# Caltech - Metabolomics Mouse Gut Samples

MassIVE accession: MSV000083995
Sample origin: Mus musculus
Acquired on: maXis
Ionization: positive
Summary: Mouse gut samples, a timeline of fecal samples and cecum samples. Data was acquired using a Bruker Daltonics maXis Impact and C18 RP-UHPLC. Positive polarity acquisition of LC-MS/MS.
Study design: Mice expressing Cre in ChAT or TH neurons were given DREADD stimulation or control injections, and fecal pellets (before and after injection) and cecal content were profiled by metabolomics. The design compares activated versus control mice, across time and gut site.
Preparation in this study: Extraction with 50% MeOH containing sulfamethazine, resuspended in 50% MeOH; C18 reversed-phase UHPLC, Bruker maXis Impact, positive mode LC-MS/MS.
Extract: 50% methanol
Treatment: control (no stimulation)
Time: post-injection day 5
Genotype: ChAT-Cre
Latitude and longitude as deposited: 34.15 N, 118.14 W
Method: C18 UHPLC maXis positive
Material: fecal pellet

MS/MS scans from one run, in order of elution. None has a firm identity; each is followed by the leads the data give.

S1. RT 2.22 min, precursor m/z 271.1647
70.027=4%
101.058=4% (C5H9O2+)
136.075=18% (C8H10NO+)
144.100=4% (C7H14NO2+)
152.068=8%
154.085=24% (C8H12NO2+)
171.114=15%
271.165=100% (C13H23N2O4+ precursor)
Call: Ion C13H23N2O4+, likely [M+H]+ of C13H22N2O4; structure open. This scan alone may not settle the call.

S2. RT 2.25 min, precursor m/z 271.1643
83.047=3%
98.095=9% (C6H12N+)
101.059=7% (C5H9O2+)
108.080=10% (C7H10N+)
126.089=14%
136.074=24% (C8H10NO+)
138.092=4%
154.085=7% (C8H12NO2+)
271.164=100% (C13H23N2O4+ precursor)
Call: Best ion formula, uncertain: C13H23N2O4+. This scan alone may not settle the call.

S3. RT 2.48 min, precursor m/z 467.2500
128.106=5% (C7H14NO+)
130.087=5%
191.117=10% (C11H15N2O+)
318.212=14%
320.197=5%
336.235=4%
362.206=30% (C19H28N3O4+)
363.211=7%
377.257=7%
379.231=5% (C19H31N4O4+ (loss of C3H4O3))
380.219=8%
405.251=5%
423.250=5%
424.269=4%
425.238=14% (C20H33N4O6+ (loss of C2H2O))
467.249=100% (C22H35N4O7+ precursor)
Call: Ion C22H35N4O7+, likely [M+H]+ of C22H34N4O7; structure open. Likely class: Carboxylic acids and derivatives. This scan alone may not settle the call.
Candidates for C22H34N4O7 [M+H]+, with the chance of each: CC(=O)NC(CCCCN=c1ccn(CCCCC(NC(C)=O)C(=O)O)c(C)c1O)C(=O)O 0.22; something else 0.78

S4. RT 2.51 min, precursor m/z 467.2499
191.114=6% (C6H15N4O3+)
201.125=5%
213.087=4% (C12H11N3O+•)
252.172=6% (C18H22N+)
275.172=3% (C16H23N2O2+)
297.166=3% (C11H25N2O7+)
318.220=16%
336.226=3% (C18H30N3O3+)
362.208=33%
363.210=15%
364.217=4%
379.267=5% (C20H35N4O3+ (loss of C2O4))
381.259=4% (C20H35N3O4+•)
423.258=8% (C21H35N4O5+ (loss of CO2))
425.242=17%
449.241=4%
467.249=100% (C22H35N4O7+ precursor)
Call: Best ion formula, uncertain: C22H35N4O7+.
Candidates for C22H34N4O7 [M+H]+, with the chance of each: CC(=O)NC(CCCCN=c1ccn(CCCCC(NC(C)=O)C(=O)O)c(C)c1O)C(=O)O 0.23; something else 0.77

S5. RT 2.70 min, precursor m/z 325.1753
83.047=1%
84.080=1%
101.058=2% (C5H9O2+)
124.061=1%
125.069=3%
126.055=5% (C6H8NO2+)
151.085=1%
163.085=2% (C9H11N2O+)
165.100=1%
189.104=1%
207.111=18% (C11H15N2O2+)
208.115=2%
224.112=1%
225.123=26% (C11H17N2O3+)
226.125=3%
307.164=6% (C16H23N2O4+ (loss of H2O))
308.169=1%
325.175=100% (C16H25N2O5+ precursor)
Call: Ion C16H25N2O5+, likely [M+H]+ of C16H24N2O5; structure open. This scan alone may not settle the call.
Candidates for C16H24N2O5 [M+H]+, with the chance of each: Z-DAP(BOC)-OL, CC(C)(C)OC(=O)NCC(CO)NC(=O)OCc1ccccc1 0.09; CC(C)(C)OC(=O)NC(CO)CNC(=O)OCc1ccccc1 0.06; something else 0.85

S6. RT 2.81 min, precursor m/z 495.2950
100.077=3%
112.110=11% (C7H14N+)
155.116=12% (C8H15N2O+)
225.090=5% (C15H13O2+)
253.088=5% (C19H11N+•)
271.090=5%
322.170=3% (C25H22+•)
324.158=4% (C20H22NO3+)
350.180=5%
421.210=9% (C25H29N2O4+ (loss of C3H10N2))
424.255=4% (C25H34N3O3+ (loss of C3H5NO))
425.252=3% (C24H33N4O3+ (loss of C4H6O))
452.255=13%
453.257=4%
466.271=17%
467.272=12% (C27H37N3O4+•)
478.268=11% (C28H36N3O4+ (loss of NH3))
495.295=100% (C28H39N4O4+ precursor)
Call: Ion C28H39N4O4+, likely [M+H]+ of C28H38N4O4; structure open.
Candidates for C28H38N4O4 [M+H]+, with the chance of each: O=C1CC2NCCCNCCCCN(CCCN1)C(=O)CCc1ccc(O)c(c1)Oc1ccc2cc1 (in silico) 0.08; O=C1CC2NCCCNCCCCN(CCCN1)C(=O)C(Cc1ccc(O)cc1)c1cc2ccc1O (in silico) 0.03; something else 0.89

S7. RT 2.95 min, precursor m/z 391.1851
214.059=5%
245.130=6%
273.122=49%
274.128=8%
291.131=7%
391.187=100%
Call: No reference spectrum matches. Formula candidates: C16H33NaO7P+, score 0.12.

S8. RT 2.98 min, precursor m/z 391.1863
160.081=2%
173.071=4%
227.120=2%
245.126=4% (C14H17N2O2+)
273.123=45% (C15H17N2O3+)
274.125=8%
275.129=2%
291.133=14% (C15H19N2O4+)
391.187=100% (C20H27N2O6+ precursor)
Call: Best ion formula, uncertain: C20H27N2O6+. This scan alone may not settle the call.
